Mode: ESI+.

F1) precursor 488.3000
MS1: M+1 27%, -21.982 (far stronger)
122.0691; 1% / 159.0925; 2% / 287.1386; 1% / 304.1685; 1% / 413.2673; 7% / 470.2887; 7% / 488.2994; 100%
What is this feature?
[M+Na]+ of C26H43NO6; probably glycocholic acid, CC(CCC(=O)NCC(=O)O)C1CCC2C3C(O)CC4CC(O)CCC4(C)C3CC(O)C12C or a near isomer. Likely class: Steroids and steroid derivatives. Estimated probability 0.85. RT = 385 s Energy setting: 30.
Candidates for C26H43NO6 [M+Na]+, with the chance of each: CC(CCC(=O)NCC(=O)O)C1CCC2C3CC(O)C4CC(O)CCC4(C)C3CC(O)C12C: 12%; CC(CCC(=O)NCC(=O)O)C1CCC2C3(O)CCC4CC(O)CCC4(C)C3CC(O)C12C: 6%; glycocholic acid, CC(CCC(=O)NCC(=O)O)C1CCC2C3C(O)CC4CC(O)CCC4(C)C3CC(O)C12C: 4%; other: 78%
Peak assignments: 304.1685 C18H24O4+•; 413.2673 C24H38NaO4+ (C2H5NO2 lost); 470.2887 C26H41NNaO5+ (H2O lost); 488.2994 C26H43NNaO6+ (precursor)

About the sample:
Organism: Homo sapiens
Acquired on: Thermo Q Exactive Plus Orbitrap
Method: HILIC, positive mode
Time: time point 16
Material: jejunum lumen supernatant
Sample: factor: Time point 16
Study: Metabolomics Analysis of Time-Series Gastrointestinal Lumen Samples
